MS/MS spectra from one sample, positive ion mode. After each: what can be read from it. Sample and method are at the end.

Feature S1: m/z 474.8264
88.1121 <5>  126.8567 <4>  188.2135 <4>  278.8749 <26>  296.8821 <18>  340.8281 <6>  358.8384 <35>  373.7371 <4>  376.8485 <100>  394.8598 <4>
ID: Reads as inorganic or metal-containing ion. Confidence 0.80. Eluted at 256 s. CE 22.5.

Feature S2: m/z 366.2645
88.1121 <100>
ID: Ion formula probably C21H36NO4+. A better scan would help confirm this. Confidence 0.81. Eluted at 257 s. CE 22.5.
Peak assignments: 88.1121 C5H14N+

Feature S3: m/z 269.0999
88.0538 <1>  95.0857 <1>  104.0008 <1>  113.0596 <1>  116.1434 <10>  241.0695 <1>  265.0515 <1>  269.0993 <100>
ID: Losses from the precursor: C2H4 to 241.0695. Small ions: 95.0857 C7H11+. Eluted at 257 s. CE 22.5.

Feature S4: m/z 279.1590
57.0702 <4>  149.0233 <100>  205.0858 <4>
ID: Tentatively Dibutyl phthalate, CCCCOC(=O)c1ccccc1C(=O)OCCCC or a related isomer (C16H22O4, [M+H]+). Likely class: Benzene and substituted derivatives. Confidence 0.57. Eluted at 262 s. CE 22.5.
Candidates for C16H22O4 [M+H]+, with the chance of each: 0.38 Dibutyl phthalate, CCCCOC(=O)c1ccccc1C(=O)OCCCC | 0.08 Butyl isobutyl phthalate, CCCCOC(=O)c1ccccc1C(=O)OCC(C)C | 0.04 Octyl hydrogen phthalate, CCCCCCCCOC(=O)c1ccccc1C(=O)O | 0.50 something else
Peak assignments: 149.0233 C8H5O3+ (loss of C8H18O)

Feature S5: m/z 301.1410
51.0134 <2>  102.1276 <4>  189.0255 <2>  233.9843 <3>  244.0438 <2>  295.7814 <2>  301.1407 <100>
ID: The ion is C16H22NaO4+. This ion alone may not settle the call. Eluted at 262 s. CE 22.5.

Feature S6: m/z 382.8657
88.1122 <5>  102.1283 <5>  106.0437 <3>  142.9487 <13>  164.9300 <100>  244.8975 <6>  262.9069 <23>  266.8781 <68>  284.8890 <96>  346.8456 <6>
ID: Reads as inorganic or metal-containing ion. Confidence 0.80. Eluted at 263 s. CE 22.5.

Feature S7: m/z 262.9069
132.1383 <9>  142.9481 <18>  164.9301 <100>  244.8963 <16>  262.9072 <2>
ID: Reads as inorganic or metal-containing ion. Confidence 0.80. Eluted at 263 s. CE 22.5.

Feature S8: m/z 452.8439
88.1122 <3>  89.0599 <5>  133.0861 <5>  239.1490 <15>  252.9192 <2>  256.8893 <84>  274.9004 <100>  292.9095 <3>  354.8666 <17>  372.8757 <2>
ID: Reads as inorganic or metal-containing ion. Confidence 0.80. Eluted at 263 s. CE 22.5.

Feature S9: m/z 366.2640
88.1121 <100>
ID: Ion formula probably C21H36NO4+. Confidence 0.83. Eluted at 264 s. CE 22.5.
Peak assignments: 88.1121 C5H14N+

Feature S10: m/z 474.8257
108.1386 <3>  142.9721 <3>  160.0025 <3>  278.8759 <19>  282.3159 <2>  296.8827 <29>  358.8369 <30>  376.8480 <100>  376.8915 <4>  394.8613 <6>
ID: Reads as inorganic or metal-containing ion. Confidence 0.80. Eluted at 264 s. CE 22.5.

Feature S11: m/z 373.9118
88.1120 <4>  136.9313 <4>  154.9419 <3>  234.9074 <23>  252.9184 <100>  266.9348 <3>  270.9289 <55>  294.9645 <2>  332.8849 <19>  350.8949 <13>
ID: Reads as inorganic or metal-containing ion. Confidence 0.80. Eluted at 265 s. CE 22.5.

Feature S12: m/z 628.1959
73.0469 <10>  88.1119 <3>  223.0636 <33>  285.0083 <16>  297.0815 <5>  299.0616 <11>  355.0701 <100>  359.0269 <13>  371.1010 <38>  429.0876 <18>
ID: Reads as siloxane background ion. Confidence 0.95. Eluted at 266 s. CE 22.5.

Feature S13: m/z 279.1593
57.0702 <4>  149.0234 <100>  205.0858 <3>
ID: Tentatively Dibutyl phthalate, CCCCOC(=O)c1ccccc1C(=O)OCCCC or a related isomer (C16H22O4, [M+H]+). Likely class: Benzene and substituted derivatives. Confidence 0.57. Eluted at 269 s. CE 22.5.
Candidates for C16H22O4 [M+H]+, with the chance of each: 0.38 Dibutyl phthalate, CCCCOC(=O)c1ccccc1C(=O)OCCCC | 0.09 Butyl isobutyl phthalate, CCCCOC(=O)c1ccccc1C(=O)OCC(C)C | 0.05 Octyl hydrogen phthalate, CCCCCCCCOC(=O)c1ccccc1C(=O)O | 0.04 Diisobutyl phthalate, CC(C)COC(=O)c1ccccc1C(=O)OCC(C)C | 0.44 something else
Peak assignments: 149.0234 C8H5O3+ (loss of C8H18O) | 57.0702 C4H9+

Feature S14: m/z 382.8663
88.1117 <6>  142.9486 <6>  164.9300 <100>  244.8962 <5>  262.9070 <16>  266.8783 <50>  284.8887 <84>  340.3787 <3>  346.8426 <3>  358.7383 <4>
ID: Reads as inorganic or metal-containing ion. Confidence 0.80. Eluted at 271 s. CE 22.5.

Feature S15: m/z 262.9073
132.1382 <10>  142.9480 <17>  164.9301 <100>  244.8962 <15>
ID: Reads as inorganic or metal-containing ion. Confidence 0.80. Eluted at 271 s. CE 22.5.

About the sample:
Organism or sample type: Homo sapiens
Mass spectrometer: Thermo Q Exactive Orbitrap
Method: Reversed phase; Acquity CSH C18 (100 x 2.1mm, 1.7um)
Material: HepG2 cells
Time: 24 h
Treatment: desaturase inhibitor
Strain: HepG2
Study: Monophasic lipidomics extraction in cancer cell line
